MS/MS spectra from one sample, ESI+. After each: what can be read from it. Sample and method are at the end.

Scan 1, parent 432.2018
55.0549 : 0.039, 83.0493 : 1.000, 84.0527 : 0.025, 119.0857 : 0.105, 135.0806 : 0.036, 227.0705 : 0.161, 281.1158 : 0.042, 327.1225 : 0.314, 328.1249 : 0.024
[M+NH4]+ of C23H26O7; best candidate, uncertain: CC(C)=CC(=O)OC1C(OC(=O)C(C)C)c2c(ccc3ccc(=O)oc23)OC1(C)C. Class: Coumarins and derivatives. Estimated probability 0.56. tR 643 s.
Annotated peaks: 83.0493 = C5H7O+; 119.0857 = C9H11+; 227.0705 = C14H11O3+; 327.1225 = C19H19O5+
Possible structures for C23H26O7 [M+NH4]+ (probability): CC(C)=CC(=O)OC1C(OC(=O)C(C)C)c2c(ccc3ccc(=O)oc23)OC1(C)C: 56%; CC(C)=CC(=O)OC1c2c(ccc3ccc(=O)oc23)OC(C)(C)C1OC(=O)C(C)C: 4%; none of these: 40%

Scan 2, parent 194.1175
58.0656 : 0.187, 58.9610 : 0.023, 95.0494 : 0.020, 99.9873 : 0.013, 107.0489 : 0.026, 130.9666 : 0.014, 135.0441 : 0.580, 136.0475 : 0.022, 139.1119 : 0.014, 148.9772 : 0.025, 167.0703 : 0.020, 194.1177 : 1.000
[M]+ of C11H16NO2; best candidate, uncertain: (4-carboxyphenyl)methyl-trimethylazanium, C[N+](C)(C)Cc1ccc(C(=O)O)cc1. Estimated probability 0.57. tR 644 s.
Annotated peaks: 58.0656 = C3H8N+; 107.0489 = C7H7O+ loss of C4H9NO; 135.0441 = C8H7O2+ loss of C3H9N; 194.1177 = precursor
Possible structures for C11H16NO2 [M]+ (probability): (4-carboxyphenyl)methyl-trimethylazanium, C[N+](C)(C)Cc1ccc(C(=O)O)cc1: 57%; (3-carboxyphenyl)methyl-trimethylazanium, C[N+](C)(C)Cc1cccc(C(=O)O)c1: 6%; none of these: 37%

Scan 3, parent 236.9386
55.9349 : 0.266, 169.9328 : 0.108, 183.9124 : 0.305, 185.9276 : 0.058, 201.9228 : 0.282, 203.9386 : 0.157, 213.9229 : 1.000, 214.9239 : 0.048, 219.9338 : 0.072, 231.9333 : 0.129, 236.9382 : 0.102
Likely inorganic or metal-containing ion. Estimated probability 0.80. tR 644 s.

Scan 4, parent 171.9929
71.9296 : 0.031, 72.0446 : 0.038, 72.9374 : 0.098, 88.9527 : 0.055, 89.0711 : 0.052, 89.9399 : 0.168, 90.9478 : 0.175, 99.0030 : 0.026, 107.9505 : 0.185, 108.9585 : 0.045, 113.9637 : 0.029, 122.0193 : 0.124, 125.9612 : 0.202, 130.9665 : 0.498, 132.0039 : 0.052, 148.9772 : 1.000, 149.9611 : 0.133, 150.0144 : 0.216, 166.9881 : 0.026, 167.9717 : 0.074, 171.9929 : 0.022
Likely inorganic or metal-containing ion. Estimated probability 0.80. tR 645 s.

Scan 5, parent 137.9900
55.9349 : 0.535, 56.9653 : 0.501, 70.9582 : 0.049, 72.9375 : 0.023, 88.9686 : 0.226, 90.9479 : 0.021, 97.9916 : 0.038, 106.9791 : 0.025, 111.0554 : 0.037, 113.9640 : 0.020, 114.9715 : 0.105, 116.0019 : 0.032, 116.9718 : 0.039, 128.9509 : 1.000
Likely inorganic or metal-containing ion. Estimated probability 0.80. tR 646 s.

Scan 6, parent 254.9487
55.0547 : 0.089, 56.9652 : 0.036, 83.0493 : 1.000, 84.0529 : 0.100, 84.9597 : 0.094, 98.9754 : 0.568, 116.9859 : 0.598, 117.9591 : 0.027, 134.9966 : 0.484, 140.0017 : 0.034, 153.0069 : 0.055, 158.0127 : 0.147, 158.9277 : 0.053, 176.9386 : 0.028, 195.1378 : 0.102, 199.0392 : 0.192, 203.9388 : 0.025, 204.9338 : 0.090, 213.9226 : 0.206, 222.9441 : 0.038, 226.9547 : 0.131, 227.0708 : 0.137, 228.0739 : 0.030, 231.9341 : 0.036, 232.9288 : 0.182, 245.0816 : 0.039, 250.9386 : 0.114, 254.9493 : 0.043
Likely inorganic or metal-containing ion. A better scan would help confirm this. Estimated probability 0.78. tR 650 s.

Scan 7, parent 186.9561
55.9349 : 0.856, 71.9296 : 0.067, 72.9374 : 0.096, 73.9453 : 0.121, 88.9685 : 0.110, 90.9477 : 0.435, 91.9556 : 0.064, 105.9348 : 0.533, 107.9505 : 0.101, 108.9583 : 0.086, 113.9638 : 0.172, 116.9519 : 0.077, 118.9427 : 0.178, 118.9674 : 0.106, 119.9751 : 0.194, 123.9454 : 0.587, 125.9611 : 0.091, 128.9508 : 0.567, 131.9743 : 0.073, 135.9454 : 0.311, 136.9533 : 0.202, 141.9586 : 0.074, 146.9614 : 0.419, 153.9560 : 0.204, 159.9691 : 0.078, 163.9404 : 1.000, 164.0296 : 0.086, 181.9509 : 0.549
Likely inorganic or metal-containing ion. Estimated probability 0.80. tR 651 s.

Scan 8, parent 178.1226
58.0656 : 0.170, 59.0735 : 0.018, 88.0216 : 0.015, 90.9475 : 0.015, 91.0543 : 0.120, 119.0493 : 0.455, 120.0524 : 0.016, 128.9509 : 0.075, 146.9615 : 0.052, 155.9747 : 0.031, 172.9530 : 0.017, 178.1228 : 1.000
[M]+ of C11H16NO, probably trimethyl(phenacyl)azanium, C[N+](C)(C)CC(=O)c1ccccc1. A better scan would help confirm this. Estimated probability 0.72. tR 652 s.
Annotated peaks: 58.0656 = C3H8N+ dimethyliminium; 91.0543 = C7H7+ loss of C4H9NO; 119.0493 = C8H7O+ (piece *CC(=O)c1ccccc1); 178.1228 = precursor
Possible structures for C11H16NO [M]+ (probability): trimethyl(phenacyl)azanium, C[N+](C)(C)CC(=O)c1ccccc1: 72%; none of these: 28%

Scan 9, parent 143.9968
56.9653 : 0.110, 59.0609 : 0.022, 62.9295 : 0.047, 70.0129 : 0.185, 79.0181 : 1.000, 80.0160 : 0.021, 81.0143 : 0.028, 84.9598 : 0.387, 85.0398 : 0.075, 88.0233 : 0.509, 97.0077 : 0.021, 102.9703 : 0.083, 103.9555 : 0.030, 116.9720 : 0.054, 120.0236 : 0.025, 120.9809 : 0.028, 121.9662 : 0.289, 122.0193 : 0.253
Low-mass fragments fit 79.0181 C5H3O+. No formula scored well. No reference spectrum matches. tR 652 s.

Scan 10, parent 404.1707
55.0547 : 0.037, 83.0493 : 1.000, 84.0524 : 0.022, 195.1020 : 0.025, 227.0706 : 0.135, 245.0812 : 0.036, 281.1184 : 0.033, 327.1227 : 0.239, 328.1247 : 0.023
C21H26NO7+; most likely C21H22O7 as [M+NH4]+. No structure assigned. Class: Coumarins and derivatives. Estimated probability 0.99. tR 655 s.
Annotated peaks: 83.0493 = C5H7O+; 227.0706 = C14H11O3+; 327.1227 = C19H19O5+ loss of C2H7NO2
Possible structures for C21H22O7 [M+NH4]+ (probability): CC=C(C)C(=O)OC1C(OC(C)=O)c2c(ccc3ccc(=O)oc23)OC1(C)C: 30%; Samidin, CC(=O)OC1c2c(ccc3ccc(=O)oc23)OC(C)(C)C1OC(=O)C=C(C)C: 25%; none of these: 45%

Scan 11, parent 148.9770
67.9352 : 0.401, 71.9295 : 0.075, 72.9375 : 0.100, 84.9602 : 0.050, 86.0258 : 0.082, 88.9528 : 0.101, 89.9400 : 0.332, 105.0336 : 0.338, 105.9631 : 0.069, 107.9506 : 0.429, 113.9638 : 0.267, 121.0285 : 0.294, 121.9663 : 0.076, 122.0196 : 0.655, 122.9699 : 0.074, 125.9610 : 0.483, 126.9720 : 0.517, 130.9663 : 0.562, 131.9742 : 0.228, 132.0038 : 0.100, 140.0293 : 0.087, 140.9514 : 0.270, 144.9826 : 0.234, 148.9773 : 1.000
Likely inorganic or metal-containing ion. Estimated probability 0.80. tR 657 s.

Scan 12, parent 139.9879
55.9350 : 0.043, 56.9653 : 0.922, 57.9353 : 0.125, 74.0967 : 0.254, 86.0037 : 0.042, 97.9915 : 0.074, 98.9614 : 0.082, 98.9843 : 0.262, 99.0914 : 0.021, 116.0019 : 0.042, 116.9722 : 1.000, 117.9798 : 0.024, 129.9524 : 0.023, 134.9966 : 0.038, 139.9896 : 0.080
Likely inorganic or metal-containing ion. Estimated probability 0.80. tR 658 s.

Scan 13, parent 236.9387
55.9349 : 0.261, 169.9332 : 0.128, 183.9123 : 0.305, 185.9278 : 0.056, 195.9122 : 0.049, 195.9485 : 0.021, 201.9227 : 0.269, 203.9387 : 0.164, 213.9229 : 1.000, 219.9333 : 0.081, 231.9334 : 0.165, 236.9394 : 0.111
Likely inorganic or metal-containing ion. Estimated probability 0.80. tR 658 s.

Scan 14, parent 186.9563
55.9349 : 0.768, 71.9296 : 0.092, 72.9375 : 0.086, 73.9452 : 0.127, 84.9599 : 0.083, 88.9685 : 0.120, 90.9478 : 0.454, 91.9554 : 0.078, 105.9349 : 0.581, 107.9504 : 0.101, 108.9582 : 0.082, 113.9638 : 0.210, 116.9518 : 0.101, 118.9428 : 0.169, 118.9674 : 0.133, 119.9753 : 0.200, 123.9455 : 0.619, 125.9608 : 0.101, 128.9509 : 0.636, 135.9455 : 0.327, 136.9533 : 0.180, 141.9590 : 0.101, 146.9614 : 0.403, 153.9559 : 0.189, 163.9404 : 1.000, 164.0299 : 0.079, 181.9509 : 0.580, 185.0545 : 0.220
Likely inorganic or metal-containing ion. Estimated probability 0.80. tR 662 s.

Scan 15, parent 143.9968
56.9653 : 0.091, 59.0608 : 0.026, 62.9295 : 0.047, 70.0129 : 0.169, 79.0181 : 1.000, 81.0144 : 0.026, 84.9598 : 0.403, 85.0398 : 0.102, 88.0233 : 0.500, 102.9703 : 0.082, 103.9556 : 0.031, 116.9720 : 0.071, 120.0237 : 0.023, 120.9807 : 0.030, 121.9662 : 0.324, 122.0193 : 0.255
Low-mass fragments fit 79.0181 C5H3O+. No formula scored well. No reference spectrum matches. tR 663 s.

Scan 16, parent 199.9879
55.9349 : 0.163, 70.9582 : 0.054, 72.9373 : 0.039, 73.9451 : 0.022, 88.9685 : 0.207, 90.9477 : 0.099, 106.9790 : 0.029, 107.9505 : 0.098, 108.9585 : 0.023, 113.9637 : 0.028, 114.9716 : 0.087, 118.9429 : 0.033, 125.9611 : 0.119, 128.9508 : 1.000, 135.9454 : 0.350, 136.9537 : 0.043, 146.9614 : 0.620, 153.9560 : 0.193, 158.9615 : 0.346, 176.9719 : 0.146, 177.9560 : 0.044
Likely inorganic or metal-containing ion. Estimated probability 0.80. tR 664 s.

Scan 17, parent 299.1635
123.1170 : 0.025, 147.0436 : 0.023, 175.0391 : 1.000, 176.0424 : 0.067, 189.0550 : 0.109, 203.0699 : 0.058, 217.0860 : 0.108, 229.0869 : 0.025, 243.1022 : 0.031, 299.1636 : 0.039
Tentatively 8-geranylumbelliferone, CC(C)=CCCC(C)=CCc1c(O)ccc2ccc(=O)oc12 or a related isomer (C19H22O3, [M+H]+). Class: Prenol lipids. Estimated probability 0.56. tR 665 s.
Annotated peaks: 175.0391 = C10H7O3+; 189.0550 = C11H9O3+; 203.0699 = C12H11O3+ loss of C7H12; 217.0860 = C13H13O3+ loss of C6H10; 299.1636 = precursor
Possible structures for C19H22O3 [M+H]+ (probability): ostruthin, CC(C)=CCCC(C)=CCc1cc2ccc(=O)oc2cc1O: 27%; 8-geranylumbelliferone, CC(C)=CCCC(C)=CCc1c(O)ccc2ccc(=O)oc12: 20%; none of these: 53%

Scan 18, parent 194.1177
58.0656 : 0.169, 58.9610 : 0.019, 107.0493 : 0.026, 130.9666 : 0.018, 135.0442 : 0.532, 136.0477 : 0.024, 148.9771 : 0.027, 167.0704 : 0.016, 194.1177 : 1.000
[M]+ of C11H16NO2; best candidate, uncertain: (4-carboxyphenyl)methyl-trimethylazanium, C[N+](C)(C)Cc1ccc(C(=O)O)cc1. Estimated probability 0.57. tR 665 s.
Annotated peaks: 58.0656 = C3H8N+; 107.0493 = C7H7O+ loss of C4H9NO; 135.0442 = C8H7O2+ loss of C3H9N; 194.1177 = precursor
Possible structures for C11H16NO2 [M]+ (probability): (4-carboxyphenyl)methyl-trimethylazanium, C[N+](C)(C)Cc1ccc(C(=O)O)cc1: 57%; (3-carboxyphenyl)methyl-trimethylazanium, C[N+](C)(C)Cc1cccc(C(=O)O)c1: 6%; none of these: 37%

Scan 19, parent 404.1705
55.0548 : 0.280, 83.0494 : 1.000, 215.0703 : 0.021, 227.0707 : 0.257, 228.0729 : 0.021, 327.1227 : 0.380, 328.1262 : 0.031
C21H26NO7+; most likely C21H22O7 as [M+NH4]+. No structure assigned. Class: Coumarins and derivatives. Estimated probability 0.98. tR 666 s.
Annotated peaks: 55.0548 = C4H7+; 83.0494 = C5H7O+; 227.0707 = C14H11O3+; 327.1227 = C19H19O5+ loss of C2H7NO2
Possible structures for C21H22O7 [M+NH4]+ (probability): CC=C(C)C(=O)OC1C(OC(C)=O)c2c(ccc3ccc(=O)oc23)OC1(C)C: 30%; Samidin, CC(=O)OC1c2c(ccc3ccc(=O)oc23)OC(C)(C)C1OC(=O)C=C(C)C: 25%; none of these: 45%

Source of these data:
Mass spectrometer: Q-Exactive plus
Study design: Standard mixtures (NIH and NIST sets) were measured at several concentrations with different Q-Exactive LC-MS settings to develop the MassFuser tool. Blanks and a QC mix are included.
Method: MS1 resolution 35K, TOP4
Run type: standard
Dose: concentration level 2
Material: NIH standard mixture
Dataset: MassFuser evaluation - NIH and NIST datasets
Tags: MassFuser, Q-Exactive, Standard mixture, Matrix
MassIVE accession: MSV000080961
